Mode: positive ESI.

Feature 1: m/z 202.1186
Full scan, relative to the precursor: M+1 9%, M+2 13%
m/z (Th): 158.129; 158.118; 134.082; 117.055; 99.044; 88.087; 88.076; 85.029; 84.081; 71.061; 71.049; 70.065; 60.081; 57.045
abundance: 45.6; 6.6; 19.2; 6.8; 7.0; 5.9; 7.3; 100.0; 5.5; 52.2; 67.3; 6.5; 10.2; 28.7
Ion formula probably C8H16N3O3+. Retention 2.2 min. Energy setting: 35.
Structure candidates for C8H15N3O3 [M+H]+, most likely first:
5-(3,3'-dimethylguanidino)-2-oxopentanoate, CN=C(NC)NCCCC(=O)C(=O)O 0.45
none of these 0.55
Peak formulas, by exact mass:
57.045 C2H5N2+
60.081 C3H10N+
70.065 C4H8N+
71.049 C4H7O+
71.061 C3H7N2+
84.081 C5H10N+
85.029 C4H5O2+
88.076 C4H10NO+
88.087 C3H10N3+
99.044 C5H7O2+
117.055 C5H9O3+ (C3H7N3 lost)
134.082 C5H12NO3+ (C3H4N2 lost)
158.129 C7H16N3O+ (CO2 lost)

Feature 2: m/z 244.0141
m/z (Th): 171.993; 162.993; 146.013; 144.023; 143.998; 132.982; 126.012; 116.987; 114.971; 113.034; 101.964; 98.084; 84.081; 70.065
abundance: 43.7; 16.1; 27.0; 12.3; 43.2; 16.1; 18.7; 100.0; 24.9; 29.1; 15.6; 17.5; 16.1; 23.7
Reads as iron adduct ion (FeC7H12N2O4+). Retention 2.2 min. Energy setting: 35.

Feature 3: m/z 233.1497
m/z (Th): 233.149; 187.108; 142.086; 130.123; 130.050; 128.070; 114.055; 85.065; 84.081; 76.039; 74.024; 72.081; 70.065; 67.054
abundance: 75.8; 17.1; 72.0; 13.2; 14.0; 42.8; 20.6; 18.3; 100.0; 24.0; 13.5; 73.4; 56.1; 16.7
Ion C10H21N2O4+, likely [M+H]+ of C10H20N2O4; structure open. The spectrum may be mixed. Retention 2.3 min. Energy setting: 35.
Peak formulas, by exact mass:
67.054 C5H7+
70.065 C4H8N+
72.081 C4H10N+
74.024 C2H4NO2+
76.039 C2H6NO2+
84.081 C5H10N+
85.065 C5H9O+
114.055 C5H8NO2+
128.070 C6H10NO2+
130.050 C5H8NO3+
130.123 C7H16NO+
142.086 C7H12NO2+ (C3H9NO2 lost)
187.108 C8H15N2O3+ (C2H6O lost)
233.149 C10H21N2O4+ precursor

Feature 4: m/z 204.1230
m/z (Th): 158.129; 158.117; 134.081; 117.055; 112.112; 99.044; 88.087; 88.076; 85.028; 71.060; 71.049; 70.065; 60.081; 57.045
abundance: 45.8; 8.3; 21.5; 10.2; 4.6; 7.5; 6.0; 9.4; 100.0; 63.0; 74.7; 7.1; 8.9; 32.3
Ion formula probably C9H18NO4+. This ion alone may not settle the call. The spectrum may be mixed. Retention 2.3 min. Energy setting: 35.
Peak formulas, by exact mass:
60.081 C3H10N+
70.065 C4H8N+
71.049 C4H7O+
85.028 C4H5O2+
88.076 C4H10NO+
99.044 C5H7O2+
112.112 C7H14N+ (C2H4O4 lost)
117.055 C5H9O3+ (C4H9NO lost)
134.081 C5H12NO3+ (C4H6O lost)
158.117 C8H16NO2+ (CH2O2 lost)

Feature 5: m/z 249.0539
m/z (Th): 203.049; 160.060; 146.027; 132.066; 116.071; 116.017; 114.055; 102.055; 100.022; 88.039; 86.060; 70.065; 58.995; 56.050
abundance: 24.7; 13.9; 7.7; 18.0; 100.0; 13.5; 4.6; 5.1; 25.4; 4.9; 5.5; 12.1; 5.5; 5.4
Ion formula probably C8H13N2O5S+. The spectrum may be mixed. Retention 2.4 min. Energy setting: 35.
Peak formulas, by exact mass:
56.050 C3H6N+
58.995 C2H3S+
70.065 C4H8N+
86.060 C4H8NO+
88.039 C3H6NO2+
100.022 C4H6NS+
102.055 C4H8NO2+
114.055 C5H8NO2+
116.017 C4H6NOS+
116.071 C5H10NO2+
132.066 C5H10NO3+
146.027 C5H8NO2S+
160.060 C6H10NO4+ (C2H3NOS lost)
203.049 C7H11N2O3S+ (CH2O2 lost)

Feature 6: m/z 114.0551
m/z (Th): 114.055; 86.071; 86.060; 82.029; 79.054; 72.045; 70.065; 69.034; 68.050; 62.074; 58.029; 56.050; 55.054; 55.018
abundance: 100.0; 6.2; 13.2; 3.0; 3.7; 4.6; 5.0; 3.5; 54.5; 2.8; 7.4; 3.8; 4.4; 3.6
Ion C5H8NO2+, likely [M+H]+ of C5H7NO2; structure open. The spectrum may be mixed. Retention 2.4 min. Energy setting: 35.
Peak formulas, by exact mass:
55.018 C3H3O+ (C2H5NO lost)
55.054 C4H7+ (CHNO2 lost)
56.050 C3H6N+ (C2H2O2 lost)
58.029 C2H4NO+ (C3H4O lost)
68.050 C4H6N+ (CH2O2 lost)
69.034 C4H5O+ (CH3NO lost)
70.065 C4H8N+ (CO2 lost)
72.045 C3H6NO+ (C2H2O lost)
82.029 C4H4NO+ (CH4O lost)
86.060 C4H8NO+ (CO lost)
114.055 C5H8NO2+ precursor

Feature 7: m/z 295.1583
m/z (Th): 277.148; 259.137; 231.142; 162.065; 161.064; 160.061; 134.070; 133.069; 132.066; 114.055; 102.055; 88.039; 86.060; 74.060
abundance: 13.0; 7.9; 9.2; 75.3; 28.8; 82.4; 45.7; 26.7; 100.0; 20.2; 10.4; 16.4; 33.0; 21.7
Ion C12H24NO7+, likely [M+H]+ of C12H23NO7; structure open. What was isolated is the M+1 isotope of that ion. The spectrum may be mixed. Retention 2.4 min. Energy setting: 35.

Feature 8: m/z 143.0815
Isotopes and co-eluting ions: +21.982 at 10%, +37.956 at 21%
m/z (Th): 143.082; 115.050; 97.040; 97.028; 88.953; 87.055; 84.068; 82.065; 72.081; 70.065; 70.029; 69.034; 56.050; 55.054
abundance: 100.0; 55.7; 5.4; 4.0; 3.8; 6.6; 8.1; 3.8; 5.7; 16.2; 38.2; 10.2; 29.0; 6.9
Ion C6H11N2O2+, likely [M+H]+ of C6H10N2O2; structure open. Retention 2.4 min. Energy setting: 35.
Structure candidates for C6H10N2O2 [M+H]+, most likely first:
1-ethylpiperazine-2,3-dione, CCN1CCNC(=O)C1=O 0.28
none of these 0.72
Peak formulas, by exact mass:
55.054 C4H7+ (C2H4N2O2 lost)
56.050 C3H6N+ (C3H5NO2 lost)
69.034 C4H5O+ (C2H6N2O lost)
70.029 C3H4NO+ (C3H7NO lost)
70.065 C4H8N+ (C2H3NO2 lost)
72.081 C4H10N+ (C2HNO2 lost)
82.065 C5H8N+ (CH3NO2 lost)
87.055 C3H7N2O+ (C3H4O lost)
97.028 C5H5O2+ (CH6N2 lost)
97.040 C4H5N2O+ (C2H6O lost)
115.050 C4H7N2O2+ (C2H4 lost)
143.082 C6H11N2O2+ precursor

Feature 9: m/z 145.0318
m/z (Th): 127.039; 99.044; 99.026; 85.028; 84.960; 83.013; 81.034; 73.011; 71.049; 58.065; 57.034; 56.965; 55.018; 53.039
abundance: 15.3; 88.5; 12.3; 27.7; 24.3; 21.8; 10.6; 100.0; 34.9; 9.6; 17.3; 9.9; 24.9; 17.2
Ion formula probably C6H9O2S+. The spectrum may be mixed. Retention 2.5 min. Energy setting: 35.
Structure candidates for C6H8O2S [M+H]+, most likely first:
prop-2-enylsulfanyl prop-2-enoate, C=CCSOC(=O)C=C 0.08
3-sulfanylprop-2-enyl prop-2-enoate, C=CC(=O)OCC=CS 0.07
none of these 0.85
Peak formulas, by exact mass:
53.039 C4H5+ (C2H4O2S lost)
55.018 C3H3O+ (C3H6OS lost)
57.034 C3H5O+ (C3H4OS lost)
71.049 C4H7O+ (C2H2OS lost)
73.011 C3H5S+ (C3H4O2 lost)
81.034 C5H5O+ (CH4OS lost)
83.013 C4H3O2+ (C2H6S lost)
85.028 C4H5O2+ (C2H4S lost)
99.026 C5H7S+ (CH2O2 lost)
99.044 C5H7O2+ (CH2S lost)

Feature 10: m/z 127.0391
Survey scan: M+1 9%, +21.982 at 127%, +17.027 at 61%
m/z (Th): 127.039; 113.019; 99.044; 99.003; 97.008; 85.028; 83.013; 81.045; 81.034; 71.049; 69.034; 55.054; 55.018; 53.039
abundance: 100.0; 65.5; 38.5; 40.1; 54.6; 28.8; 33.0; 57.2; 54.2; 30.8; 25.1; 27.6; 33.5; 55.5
Ion formula C6H7O3+; adduct and structure open. Retention 2.5 min. Energy setting: 35.
Peak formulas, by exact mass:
53.039 C4H5+ (C2H2O3 lost)
55.018 C3H3O+ (C3H4O2 lost)
55.054 C4H7+ (C2O3 lost)
69.034 C4H5O+ (C2H2O2 lost)
71.049 C4H7O+ (C2O2 lost)
81.034 C5H5O+ (CH2O2 lost)
83.013 C4H3O2+ (C2H4O lost)
85.028 C4H5O2+ (C2H2O lost)
99.044 C5H7O2+ (CO lost)
127.039 C6H7O3+ precursor

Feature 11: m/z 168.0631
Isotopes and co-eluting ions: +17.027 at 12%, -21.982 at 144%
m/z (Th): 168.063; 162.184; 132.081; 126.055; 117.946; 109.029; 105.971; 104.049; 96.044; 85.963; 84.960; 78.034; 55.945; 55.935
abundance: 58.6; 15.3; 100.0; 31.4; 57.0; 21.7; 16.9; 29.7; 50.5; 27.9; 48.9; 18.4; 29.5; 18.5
Ion formula C6H11NNaO3+; adduct and structure open. This ion alone may not settle the call. Much of the strong signal is not assigned to this ion. Retention 2.5 min. Energy setting: 35.

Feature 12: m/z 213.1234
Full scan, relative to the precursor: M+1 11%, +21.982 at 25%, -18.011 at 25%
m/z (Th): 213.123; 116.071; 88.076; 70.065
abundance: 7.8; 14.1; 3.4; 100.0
Tentatively Pro-Pro, O=C(O)C1CCCN1C(=O)C1CCCN1 or a related isomer (C10H16N2O3, [M+H]+). Retention 2.5 min. Energy setting: 35.
Structure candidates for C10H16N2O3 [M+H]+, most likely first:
Pro-Pro, O=C(O)C1CCCN1C(=O)C1CCCN1 0.58
none of these 0.42
Peak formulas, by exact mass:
70.065 C4H8N+
116.071 C5H10NO2+ (C5H7NO lost)
213.123 C10H17N2O3+ precursor

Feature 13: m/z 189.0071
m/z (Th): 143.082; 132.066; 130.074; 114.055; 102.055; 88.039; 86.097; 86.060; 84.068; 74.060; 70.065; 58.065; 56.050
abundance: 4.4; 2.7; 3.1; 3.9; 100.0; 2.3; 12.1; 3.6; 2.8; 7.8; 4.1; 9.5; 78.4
Low-mass fragments fit 56.050 C3H6N+. The spectrum may be mixed. Retention 2.6 min. Energy setting: 35.

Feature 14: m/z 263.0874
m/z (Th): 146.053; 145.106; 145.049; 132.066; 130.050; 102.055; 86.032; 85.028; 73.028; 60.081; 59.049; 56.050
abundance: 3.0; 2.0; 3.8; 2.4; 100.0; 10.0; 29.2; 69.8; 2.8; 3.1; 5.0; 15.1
Ion C9H15N2O7+, likely [M+H]+ of C9H14N2O7; structure open. This scan alone may not settle the call. The spectrum may be mixed. Retention 2.6 min. Energy setting: 35.
Structure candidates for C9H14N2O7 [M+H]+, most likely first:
O=CN(CCN(CC(=O)O)CC(=O)O)CC(=O)O (in silico) 0.19
none of these 0.81
Peak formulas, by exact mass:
56.050 C3H6N+
59.049 C3H7O+
85.028 C4H5O2+
102.055 C4H8NO2+
130.050 C5H8NO3+

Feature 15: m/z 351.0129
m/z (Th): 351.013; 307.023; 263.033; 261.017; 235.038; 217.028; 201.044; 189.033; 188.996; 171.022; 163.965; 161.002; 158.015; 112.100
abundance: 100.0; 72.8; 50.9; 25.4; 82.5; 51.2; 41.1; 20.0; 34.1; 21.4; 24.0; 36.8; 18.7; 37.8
Losses from the precursor: CO2 to 307.023. Tentative formulas, best first: C10H11N2O10S+, score 0.24. Retention 2.7 min. Energy setting: 35.

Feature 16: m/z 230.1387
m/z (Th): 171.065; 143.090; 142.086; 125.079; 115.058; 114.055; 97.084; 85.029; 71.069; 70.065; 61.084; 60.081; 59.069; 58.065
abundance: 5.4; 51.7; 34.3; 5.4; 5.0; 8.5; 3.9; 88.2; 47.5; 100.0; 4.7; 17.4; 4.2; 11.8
Ion formula probably C11H20NO4+. The call may need more than this one scan. The spectrum may be mixed. Retention 2.7 min. Energy setting: 35.
Peak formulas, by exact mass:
58.065 C3H8N+
60.081 C3H10N+
70.065 C4H8N+
85.029 C4H5O2+
114.055 C5H8NO2+
142.086 C7H12NO2+ (C4H8O2 lost)
171.065 C8H11O4+ (C3H9N lost)

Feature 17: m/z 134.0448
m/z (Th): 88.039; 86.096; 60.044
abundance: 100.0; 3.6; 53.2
Likely Iminodiacetic acid, O=C(O)CNCC(=O)O (C4H7NO4, [M+H]+). Retention 2.7 min. Energy setting: 35.
Structure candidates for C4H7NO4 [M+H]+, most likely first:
Iminodiacetic acid, O=C(O)CNCC(=O)O 0.79
none of these 0.21
Peak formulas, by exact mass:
60.044 C2H6NO+ (C2H2O3 lost)
88.039 C3H6NO2+ (CH2O2 lost)

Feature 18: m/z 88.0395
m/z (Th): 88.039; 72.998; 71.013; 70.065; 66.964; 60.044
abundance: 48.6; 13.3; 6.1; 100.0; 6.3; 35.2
Ion C3H6NO2+, likely [M+H]+ of C3H5NO2; structure open. The spectrum may be mixed. Retention 2.7 min. Energy setting: 35.

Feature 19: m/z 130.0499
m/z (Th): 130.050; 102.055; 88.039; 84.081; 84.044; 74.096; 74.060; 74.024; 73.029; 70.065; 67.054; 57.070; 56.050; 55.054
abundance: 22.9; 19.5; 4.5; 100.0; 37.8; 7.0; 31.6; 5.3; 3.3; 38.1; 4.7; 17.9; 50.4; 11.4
Ion formula C5H8NO3+; adduct and structure open. Class: Carboxylic acids and derivatives. The spectrum may be mixed. Retention 2.7 min. Energy setting: 35.
Structure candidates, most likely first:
Pyroglutamic acid, O=C1CCC(C(=O)O)N1 as [M+H]+ 0.14
glutamic acid, NC(CCC(=O)O)C(=O)O as [M+H-H2O]+ 0.11
4-Oxoproline, O=C1CNC(C(=O)O)C1 as [M+H]+ 0.05
none of these 0.70
Peak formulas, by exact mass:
55.054 C4H7+ (CHNO3 lost)
56.050 C3H6N+ (C2H2O3 lost)
74.024 C2H4NO2+ (C3H4O lost)
74.060 C3H8NO+ (C2O2 lost)
84.044 C4H6NO+ (CH2O2 lost)
88.039 C3H6NO2+ (C2H2O lost)
102.055 C4H8NO2+ (CO lost)
130.050 C5H8NO3+ precursor

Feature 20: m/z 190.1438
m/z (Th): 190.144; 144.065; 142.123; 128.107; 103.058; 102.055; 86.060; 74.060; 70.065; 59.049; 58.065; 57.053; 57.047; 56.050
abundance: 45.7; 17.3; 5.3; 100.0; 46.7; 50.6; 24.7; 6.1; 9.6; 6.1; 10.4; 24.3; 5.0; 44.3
Ion C9H20NO3+, likely [M+H]+ of C9H19NO3; structure open. The spectrum may be mixed. Retention 2.8 min. Energy setting: 35.
Peak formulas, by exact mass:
56.050 C3H6N+
58.065 C3H8N+
59.049 C3H7O+
70.065 C4H8N+
74.060 C3H8NO+
86.060 C4H8NO+
102.055 C4H8NO2+ (C5H12O lost)
128.107 C7H14NO+ (C2H6O2 lost)
142.123 C8H16NO+ (CH4O2 lost)
190.144 C9H20NO3+ precursor

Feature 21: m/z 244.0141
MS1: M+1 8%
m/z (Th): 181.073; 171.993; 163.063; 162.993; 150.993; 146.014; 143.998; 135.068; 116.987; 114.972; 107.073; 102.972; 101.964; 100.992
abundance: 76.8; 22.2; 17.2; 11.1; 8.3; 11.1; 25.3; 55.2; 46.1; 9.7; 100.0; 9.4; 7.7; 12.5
Reads as iron adduct ion (FeC7H12N2O4+). This scan alone may not settle the call. Retention 2.8 min. Energy setting: 35.

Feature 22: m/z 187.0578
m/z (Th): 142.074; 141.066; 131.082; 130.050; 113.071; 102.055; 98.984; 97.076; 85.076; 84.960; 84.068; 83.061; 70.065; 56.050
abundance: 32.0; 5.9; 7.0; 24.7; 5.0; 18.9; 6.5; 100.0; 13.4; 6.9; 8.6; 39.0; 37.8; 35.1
Low-mass fragments fit 141.066 C6H9N2O2+, 130.050 C5H8NO3+, 83.061 C4H7N2+, 56.050 C3H6N+. The spectrum may be mixed. Retention 2.8 min. Energy setting: 35.

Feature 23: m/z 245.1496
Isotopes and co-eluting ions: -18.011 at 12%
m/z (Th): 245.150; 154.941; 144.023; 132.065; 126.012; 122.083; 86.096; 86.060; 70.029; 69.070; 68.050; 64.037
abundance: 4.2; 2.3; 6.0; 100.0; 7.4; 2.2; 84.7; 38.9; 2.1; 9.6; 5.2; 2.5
Tentatively CC(C)CC(N)C(=O)N1CC(O)CC1C(=O)O or a related isomer (C11H20N2O4, [M+H]+). Retention 2.8 min. Energy setting: 35.
Structure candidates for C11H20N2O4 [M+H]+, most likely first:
CC(C)CC(N)C(=O)N1CC(O)CC1C(=O)O 0.69
isoleucyl-hydroxyproline, CCC(C)C(N)C(=O)N1CC(O)CC1C(=O)O 0.13
none of these 0.18
Peak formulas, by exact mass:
68.050 C4H6N+
69.070 C5H9+
86.060 C4H8NO+
86.096 C5H12N+
132.065 C5H10NO3+
245.150 C11H21N2O4+ precursor

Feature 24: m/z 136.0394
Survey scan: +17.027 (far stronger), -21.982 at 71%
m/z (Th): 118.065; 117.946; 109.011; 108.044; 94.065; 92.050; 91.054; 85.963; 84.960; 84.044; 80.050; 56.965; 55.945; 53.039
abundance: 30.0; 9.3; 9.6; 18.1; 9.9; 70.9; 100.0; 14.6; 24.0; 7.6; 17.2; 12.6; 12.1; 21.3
Ion formula C7H6NO2+; adduct and structure open. Retention 2.8 min. Energy setting: 35.

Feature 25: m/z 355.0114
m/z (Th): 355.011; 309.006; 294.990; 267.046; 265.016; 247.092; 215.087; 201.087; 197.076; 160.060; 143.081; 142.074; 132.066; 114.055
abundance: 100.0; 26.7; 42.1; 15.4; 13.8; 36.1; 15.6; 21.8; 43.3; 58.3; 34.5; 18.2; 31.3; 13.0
Losses from the precursor: CH2O2 to 309.006, C2H4O2 to 294.990. Low-mass fragments fit 143.081 C6H11N2O2+, 132.066 C5H10NO3+, 114.055 C5H8NO2+. Retention 2.8 min. Energy setting: 35.

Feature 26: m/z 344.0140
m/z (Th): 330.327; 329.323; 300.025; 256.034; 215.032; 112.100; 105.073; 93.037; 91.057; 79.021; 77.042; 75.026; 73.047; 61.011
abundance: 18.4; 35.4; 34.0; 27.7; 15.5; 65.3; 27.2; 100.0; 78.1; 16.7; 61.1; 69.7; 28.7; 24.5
Losses from the precursor: CO2 to 300.025. The spectrum may be mixed. Retention 2.8 min. Energy setting: 35.

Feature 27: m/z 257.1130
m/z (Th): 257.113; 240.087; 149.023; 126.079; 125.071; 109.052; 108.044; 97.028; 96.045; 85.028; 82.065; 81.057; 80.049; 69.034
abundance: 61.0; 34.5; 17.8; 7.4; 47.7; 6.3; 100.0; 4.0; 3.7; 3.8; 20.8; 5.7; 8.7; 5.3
[M+H]+ of C11H16N2O5; best candidate, uncertain: 1-(beta-Ribofuranosyl)-1,4-dihydronicotinamide, NC(=O)C1=CN(C2OC(CO)C(O)C2O)C=CC1. Retention 2.9 min. Energy setting: 35.
Structure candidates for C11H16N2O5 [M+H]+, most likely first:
1-(beta-Ribofuranosyl)-1,4-dihydronicotinamide, NC(=O)C1=CN(C2OC(CO)C(O)C2O)C=CC1 0.52
none of these 0.48
Peak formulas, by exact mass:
69.034 C4H5O+
80.049 C5H6N+
82.065 C5H8N+
97.028 C5H5O2+
108.044 C6H6NO+
125.071 C6H9N2O+
149.023 C8H5O3+
240.087 C11H14NO5+ (NH3 lost)
257.113 C11H17N2O5+ precursor

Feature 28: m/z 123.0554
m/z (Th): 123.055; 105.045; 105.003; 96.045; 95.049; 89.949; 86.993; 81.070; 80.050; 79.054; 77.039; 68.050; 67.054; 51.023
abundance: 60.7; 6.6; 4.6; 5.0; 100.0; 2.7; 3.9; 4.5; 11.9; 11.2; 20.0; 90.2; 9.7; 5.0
Ion formula C6H7N2O+; adduct and structure open. Retention 2.9 min. Energy setting: 35.

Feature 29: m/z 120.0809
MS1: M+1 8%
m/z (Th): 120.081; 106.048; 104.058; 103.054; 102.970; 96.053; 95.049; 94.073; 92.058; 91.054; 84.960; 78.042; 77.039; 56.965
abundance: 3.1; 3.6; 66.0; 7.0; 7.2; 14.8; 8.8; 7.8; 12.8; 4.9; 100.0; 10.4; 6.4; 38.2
Ion formula C8H10N+; adduct and structure open. Possibly formed in the source. Much of the strong signal is not assigned to this ion. Retention 3.0 min. Energy setting: 35.

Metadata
Acquired on: Thermo Orbitrap ID-X tribrid
Run type: pooled QC
Sample metadata: chromatography: Reversed phase; Thermo Accucore C18 (100 2.1mm, 2.6um); material: Blood (plasma)
Title: Metabolomics of COVID patients
